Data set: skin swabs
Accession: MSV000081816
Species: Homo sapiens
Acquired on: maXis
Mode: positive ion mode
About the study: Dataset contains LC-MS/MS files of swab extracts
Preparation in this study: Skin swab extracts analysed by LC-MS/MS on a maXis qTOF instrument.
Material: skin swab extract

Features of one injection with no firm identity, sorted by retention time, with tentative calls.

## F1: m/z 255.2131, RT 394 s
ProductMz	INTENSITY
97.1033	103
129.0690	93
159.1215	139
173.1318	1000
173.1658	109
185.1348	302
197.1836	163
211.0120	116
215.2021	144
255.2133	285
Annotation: Composition C19H27+; not identified further. This scan alone may not settle the call.

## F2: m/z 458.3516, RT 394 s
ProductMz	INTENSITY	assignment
121.0658	255	C8H9O+
133.0857	150
177.1088	117
291.2277	105
315.1810	532	C16H27O6+
316.1792	152
441.3210	1000	C25H45O6+
442.3261	365
443.3410	101
458.3506	384	C25H48NO6+ (precursor)
Annotation: [M+NH4]+ of C25H44O6; a weak lead is CCCCCCC(C)(C)c1ccc(OCCOCCOCCOCCOCCO)cc1 or something close to it. (p = 0.50).
Candidates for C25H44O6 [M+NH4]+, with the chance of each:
- CCCCCCC(C)(C)c1ccc(OCCOCCOCCOCCOCCO)cc1: 0.42
- CCCCCCCCCc1ccc(OCCOCCOCCOCCOCCO)cc1: 0.06
- CCCCCC(C)(CC)c1ccc(OCCOCCOCCOCCOCCO)cc1: 0.04
- other: 0.48

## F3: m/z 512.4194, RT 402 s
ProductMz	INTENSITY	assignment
133.0853	358	C6H13O3+
175.1530	74
177.1076	127
178.1151	67
178.9996	73
257.2430	134
327.2006	189	C14H31O8+
495.3866	1000	C26H55O8+
496.3920	253
509.4116	109
Annotation: Tentative composition C26H58NO8+. This scan alone may not settle the call. (p = 0.71).
Candidates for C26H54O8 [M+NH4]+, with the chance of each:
- Dodecylheptaglycol, CCCCCCCCCCCCOCCOCCOCCOCCOCCOCCOCCO: 0.24
- other: 0.76

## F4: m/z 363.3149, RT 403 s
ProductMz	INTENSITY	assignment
89.0601	413
99.1173	56	C7H15+
107.0697	95	C4H11O3+
113.1323	58	C8H17+
133.0845	490
169.1930	66	C12H25+
177.1103	284
195.1207	1000	C8H19O5+
196.1234	90
257.2458	146	C16H33O2+
Annotation: [M+H]+ of C20H42O5; a weak lead is 3,6,9,12-Tetraoxatetracosan-1-ol, CCCCCCCCCCCCOCCOCCOCCOCCO or something close to it. (p = 0.58).
Candidates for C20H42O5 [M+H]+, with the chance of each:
- 3,6,9,12-Tetraoxatetracosan-1-ol, CCCCCCCCCCCCOCCOCCOCCOCCO: 0.41
- other: 0.59

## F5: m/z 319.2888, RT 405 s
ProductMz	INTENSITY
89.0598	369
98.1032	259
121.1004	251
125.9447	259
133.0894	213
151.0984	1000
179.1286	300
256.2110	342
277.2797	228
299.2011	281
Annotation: Mass differences fit C2H2O to 277.2797. Fragments with one fitting formula: 89.0598 C4H9O2+.

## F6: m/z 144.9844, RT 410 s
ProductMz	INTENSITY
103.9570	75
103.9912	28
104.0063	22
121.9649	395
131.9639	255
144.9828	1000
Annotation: Likely chromium adduct ion: CrC2H7NO3+. (p = 0.86)

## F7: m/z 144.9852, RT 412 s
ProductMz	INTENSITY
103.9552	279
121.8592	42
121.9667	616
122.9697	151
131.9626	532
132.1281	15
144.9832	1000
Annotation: Likely chromium adduct ion: CrC2H7NO3+. (p = 0.86)

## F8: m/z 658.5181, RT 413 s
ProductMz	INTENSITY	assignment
89.0602	54	C4H9O2+
133.0872	252	C6H13O3+
177.1127	93	C8H17O4+
221.1371	23	C10H21O5+
459.2802	256	C20H43O11+
460.2854	84
461.2856	22
641.4822	38	C33H69O11+
642.4810	27	C32H68NO11+
658.5095	1000	C33H72NO11+ (precursor)
Annotation: Tentative composition C33H72NO11+. (p = 0.78).
Candidates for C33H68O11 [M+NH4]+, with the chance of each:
- C13-Alcohol-10-ethoxylate, CCCCCCCCCCCCCOCCOCCOCCOCCOCCOCCOCCOCCOCCOCCO: 0.18
- CCCCCCCCCCCC(C)OCCOCCOCCOCCOCCOCCOCCOCCOCCOCCO: 0.06
- other: 0.76

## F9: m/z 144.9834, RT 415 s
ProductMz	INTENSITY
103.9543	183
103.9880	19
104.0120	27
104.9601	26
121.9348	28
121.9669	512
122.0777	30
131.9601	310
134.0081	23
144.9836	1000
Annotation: Tentative composition C5H2N2NaS+. This scan alone may not settle the call. Much of the strong signal is not assigned to this ion.

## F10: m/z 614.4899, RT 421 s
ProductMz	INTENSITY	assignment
87.0453	106	C4H7O2+
133.0878	78
135.1029	95	C6H15O3+
177.1129	124	C8H17O4+
183.2092	76	C13H27+
265.1630	97	C12H25O6+
597.4537	199	C31H65O10+
597.4916	84
612.3240	75
614.4838	1000	C31H68NO10+ (precursor)
Annotation: Tentative composition C31H68NO10+. This scan alone may not settle the call. (p = 0.58)

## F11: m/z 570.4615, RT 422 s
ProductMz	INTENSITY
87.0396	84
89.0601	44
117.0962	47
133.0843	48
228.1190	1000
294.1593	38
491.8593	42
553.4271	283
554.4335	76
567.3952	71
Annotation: Tentative composition C29H64NO9+. This scan alone may not settle the call.

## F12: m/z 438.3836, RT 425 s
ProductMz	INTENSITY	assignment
127.1434	61
133.0929	65
150.0143	66
177.1134	80
239.1509	118
358.7361	65
378.0748	70
421.3473	1000	C23H49O6+
422.3574	353
423.3555	133
Annotation: Ion C23H52NO6+, likely [M+NH4]+ of C23H48O6; structure open. This scan alone may not settle the call. (p = 0.90).
Candidates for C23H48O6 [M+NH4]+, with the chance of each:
- 2-[2-[2-[2-(2-tridecoxyethoxy)ethoxy]ethoxy]ethoxy]ethanol, CCCCCCCCCCCCCOCCOCCOCCOCCOCCO: 0.34
- CCCCCCCCCCC(C)COCCOCCOCCOCCOCCO (in silico): 0.03
- other: 0.63

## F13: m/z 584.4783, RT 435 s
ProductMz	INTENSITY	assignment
89.0599	43	C4H9O2+
131.1073	52	C7H15O2+
133.0838	245
134.0931	32
177.1112	151	C8H17O4+
283.1761	45	C12H27O7+
371.2270	650	C16H35O9+
372.2304	127
567.4479	75	C30H63O9+
584.4731	1000	C30H66NO9+ (precursor)
Annotation: [M+NH4]+ of C30H62O9; a weak lead is CCCCCCCCCCCCCCOCCOCCOCCOCCOCCOCCOCCOCCO or something close to it. This scan alone may not settle the call. (p = 0.66).
Candidates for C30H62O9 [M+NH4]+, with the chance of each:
- CCCCCCCCCCCCCCOCCOCCOCCOCCOCCOCCOCCOCCO: 0.66
- other: 0.34

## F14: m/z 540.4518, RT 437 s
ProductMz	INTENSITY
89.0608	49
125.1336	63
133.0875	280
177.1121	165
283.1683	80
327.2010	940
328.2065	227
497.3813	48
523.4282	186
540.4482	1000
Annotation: Mass differences fit NH3 to 523.4282. Fragments with one fitting formula: 125.1336 C9H17+, 89.0608 C4H9O2+.

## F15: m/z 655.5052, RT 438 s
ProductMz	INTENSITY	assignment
89.0597	262	C4H9O2+
99.1194	96
133.0875	343	C6H13O3+
177.1114	290	C8H17O4+
197.2260	133	C14H29+
265.1666	95	C12H25O6+
285.2745	190
329.3062	92	C20H41O3+
459.2808	193	C20H43O11+
655.4997	1000	C34H71O11+ (precursor)
Annotation: Ion C34H71O11+, likely [M+H]+ of C34H70O11; structure open. This scan alone may not settle the call. (p = 0.85).
Candidates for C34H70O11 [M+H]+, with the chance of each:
- CCCCCCCCCCCCCCOCCOCCOCCOCCOCCOCCOCCOCCOCCOCCO: 0.38
- other: 0.62

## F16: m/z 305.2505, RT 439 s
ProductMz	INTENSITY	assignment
135.1195	47
149.1300	69
161.1336	68	C12H17+
163.1488	103	C12H19+
177.1649	88	C13H21+
259.2407	769	C19H31+
260.2459	155
287.2367	148	C20H31O+
288.2368	57
305.2478	1000	C20H33O2+ (precursor)
Annotation: Tentative composition C20H33O2+. (p = 0.80)

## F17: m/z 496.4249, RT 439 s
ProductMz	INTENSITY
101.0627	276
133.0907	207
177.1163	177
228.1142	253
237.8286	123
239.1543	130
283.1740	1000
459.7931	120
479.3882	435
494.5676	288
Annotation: Composition C26H58NO7+; not identified further. This scan alone may not settle the call.

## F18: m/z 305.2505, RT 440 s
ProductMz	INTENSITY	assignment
135.1159	88	C10H15+
149.1324	148	C11H17+
163.1479	99	C12H19+
177.1646	75	C13H21+
203.1824	58
259.2420	461	C19H31+
260.2492	72
287.2372	113	C20H31O+
288.2346	66
305.2487	1000	C20H33O2+ (precursor)
Annotation: Tentative composition C20H33O2+. (p = 0.80)

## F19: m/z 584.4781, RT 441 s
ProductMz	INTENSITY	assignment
89.0619	95
111.1156	47	C8H15+
177.1116	88	C8H17O4+
228.1117	50
259.2405	119	C19H31+
283.1764	59	C12H27O7+
305.2479	72	C20H33O2+
567.4466	362	C30H63O9+
568.4677	51
584.4731	1000	C30H66NO9+ (precursor)
Annotation: Tentative composition C30H66NO9+. This scan alone may not settle the call. (p = 0.71).
Candidates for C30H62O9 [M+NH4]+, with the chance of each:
- CCCCCCCCCCCCCCOCCOCCOCCOCCOCCOCCOCCOCCO: 0.27
- CCCCCCCCCCCCC(C)OCCOCCOCCOCCOCCOCCOCCOCCO (in silico): 0.03
- other: 0.70

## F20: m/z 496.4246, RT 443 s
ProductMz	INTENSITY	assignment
89.0618	69
133.0888	150
177.1126	52
239.1493	32
283.1777	129	C12H27O7+
285.2825	27
479.3955	1000	C26H55O7+
480.4007	311
481.3994	80
496.4237	485	C26H58NO7+ (precursor)
Annotation: [M+NH4]+ of C26H54O7; a weak lead is 3,6,9,12,15,18-Hexaoxadotriacontan-1-ol, CCCCCCCCCCCCCCOCCOCCOCCOCCOCCOCCO or something close to it. Class: Organooxygen compounds. (p = 0.67).
Candidates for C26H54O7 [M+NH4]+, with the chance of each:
- 3,6,9,12,15,18-Hexaoxadotriacontan-1-ol, CCCCCCCCCCCCCCOCCOCCOCCOCCOCCOCCO: 0.67
- other: 0.33

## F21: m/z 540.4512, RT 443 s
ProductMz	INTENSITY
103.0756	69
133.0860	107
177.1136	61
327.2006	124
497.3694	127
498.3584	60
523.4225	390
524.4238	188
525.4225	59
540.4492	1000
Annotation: Mass differences fit NH3 to 523.4225.

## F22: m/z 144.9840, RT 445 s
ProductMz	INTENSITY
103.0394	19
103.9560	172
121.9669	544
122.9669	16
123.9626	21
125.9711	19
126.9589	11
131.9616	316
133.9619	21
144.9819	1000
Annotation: Tentative composition C5H2N2NaS+. This scan alone may not settle the call. Much of the strong signal is not assigned to this ion.

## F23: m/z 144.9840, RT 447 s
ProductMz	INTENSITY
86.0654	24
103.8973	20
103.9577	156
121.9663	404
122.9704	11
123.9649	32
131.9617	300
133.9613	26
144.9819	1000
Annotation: Tentative composition C5H2N2NaS+. This scan alone may not settle the call.

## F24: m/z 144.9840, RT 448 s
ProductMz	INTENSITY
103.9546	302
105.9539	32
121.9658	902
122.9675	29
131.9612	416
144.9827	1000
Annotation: Likely chromium adduct ion: CrC2H7NO3+. (p = 0.86)

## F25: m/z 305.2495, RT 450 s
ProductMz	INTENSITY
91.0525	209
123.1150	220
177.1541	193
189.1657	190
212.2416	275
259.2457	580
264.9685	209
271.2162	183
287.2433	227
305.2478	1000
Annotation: Composition C20H33O2+; not identified further. This scan alone may not settle the call.

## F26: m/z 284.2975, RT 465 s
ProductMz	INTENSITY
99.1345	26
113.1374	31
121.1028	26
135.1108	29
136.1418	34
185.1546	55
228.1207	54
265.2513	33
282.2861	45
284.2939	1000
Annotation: Tentative composition C18H38NO+. This scan alone may not settle the call.

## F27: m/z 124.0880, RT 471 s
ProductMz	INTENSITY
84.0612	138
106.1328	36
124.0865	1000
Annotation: Tentative composition C6H10N3+. This scan alone may not settle the call.

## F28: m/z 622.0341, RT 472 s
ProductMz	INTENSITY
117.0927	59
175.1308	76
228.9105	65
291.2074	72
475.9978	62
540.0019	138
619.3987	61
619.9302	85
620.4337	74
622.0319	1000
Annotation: Fragments with one fitting formula: 117.0927 C6H13O2+.

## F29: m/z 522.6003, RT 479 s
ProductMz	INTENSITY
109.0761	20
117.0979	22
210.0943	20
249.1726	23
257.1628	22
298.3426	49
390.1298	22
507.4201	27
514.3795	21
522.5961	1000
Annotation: Tentative composition C36H76N+. This scan alone may not settle the call.

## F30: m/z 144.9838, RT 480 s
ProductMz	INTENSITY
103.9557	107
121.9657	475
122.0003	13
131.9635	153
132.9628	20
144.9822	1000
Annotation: Likely chromium adduct ion: CrC2H7NO3+. (p = 0.86)

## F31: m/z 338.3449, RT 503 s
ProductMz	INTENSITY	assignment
97.1018	35	C7H13+
111.1143	26
128.1075	21	C7H14NO+
135.1225	22
163.1442	27
212.1977	17
303.3034	39	C22H39+
321.3185	104	C22H41O+
322.3195	28
338.3410	1000	C22H44NO+ (precursor)
Annotation: Tentatively the lipid FA 22:1 amide (C22H43NO, [M+H]+). This scan alone may not settle the call. (p = 0.70)

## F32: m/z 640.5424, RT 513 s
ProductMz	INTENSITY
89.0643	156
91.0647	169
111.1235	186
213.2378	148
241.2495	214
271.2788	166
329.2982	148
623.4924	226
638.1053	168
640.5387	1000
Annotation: Tentative composition C34H74NO9+. This scan alone may not settle the call.

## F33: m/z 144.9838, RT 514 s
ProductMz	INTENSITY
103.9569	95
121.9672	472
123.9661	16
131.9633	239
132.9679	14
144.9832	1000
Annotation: Tentative composition C5H2N2NaS+. This scan alone may not settle the call.

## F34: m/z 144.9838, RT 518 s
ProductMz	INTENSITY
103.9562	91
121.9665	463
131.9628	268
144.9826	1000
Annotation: Likely chromium adduct ion: CrC2H7NO3+. (p = 0.86)
